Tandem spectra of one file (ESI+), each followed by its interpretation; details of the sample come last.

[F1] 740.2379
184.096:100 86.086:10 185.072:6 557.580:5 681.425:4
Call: No annotation. RT 23.2 min.

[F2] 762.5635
184.108:100 621.554:39[C36H78O5P+] 95.053:7 80.961:5 71.018:5 83.062:4
Call: Tentatively the lipid PC 33:1;O (C41H81NO9P, [M]+). This scan alone may not settle the call. Confidence 0.76. RT 23.2 min.

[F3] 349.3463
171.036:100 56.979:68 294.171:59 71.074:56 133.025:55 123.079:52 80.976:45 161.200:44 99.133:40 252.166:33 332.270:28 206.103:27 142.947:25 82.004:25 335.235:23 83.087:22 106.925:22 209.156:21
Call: Composition C24H45O+; not identified further. This scan alone may not settle the call. Much of the strong signal is not assigned to this ion. RT 23.2 min.

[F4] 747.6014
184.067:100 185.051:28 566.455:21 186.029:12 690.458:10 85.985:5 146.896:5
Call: Ion formula probably C41H84N2O7P+. Much of the strong signal is not assigned to this ion. RT 23.3 min.

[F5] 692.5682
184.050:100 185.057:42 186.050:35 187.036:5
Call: Candidate ion formulas, none certain: C37H79N3O6P+ (score 0.09, explains 90%). RT 23.3 min.

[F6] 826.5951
645.545:100[C41H73O5+] 184.091:35 769.600:22 146.947:17[C3O5P+] 86.079:17 623.583:9
Call: Composition C46H85NO9P+; not identified further. This scan alone may not settle the call. Confidence 0.98. RT 23.3 min.

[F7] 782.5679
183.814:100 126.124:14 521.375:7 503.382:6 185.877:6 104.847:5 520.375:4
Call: Ion formula probably C44H81NO8P+. This scan alone may not settle the call. Much of the strong signal is not assigned to this ion. RT 23.2 min.

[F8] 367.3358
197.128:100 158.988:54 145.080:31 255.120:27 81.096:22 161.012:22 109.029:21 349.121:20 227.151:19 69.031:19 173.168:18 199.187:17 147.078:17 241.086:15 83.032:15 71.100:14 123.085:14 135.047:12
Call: Ion formula probably C27H43+. This ion alone may not settle the call. RT 23.2 min.

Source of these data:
Organism: Homo sapiens
Mass spectrometer: Orbitrap Eclipse
Preparation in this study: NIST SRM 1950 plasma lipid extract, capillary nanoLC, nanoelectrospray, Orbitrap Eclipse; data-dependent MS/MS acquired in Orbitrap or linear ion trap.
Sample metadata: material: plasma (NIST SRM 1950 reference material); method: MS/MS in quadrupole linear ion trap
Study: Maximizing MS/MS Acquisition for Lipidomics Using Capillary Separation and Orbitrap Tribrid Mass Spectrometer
Keywords: lipidomics, nanoLC, tribrid instrument
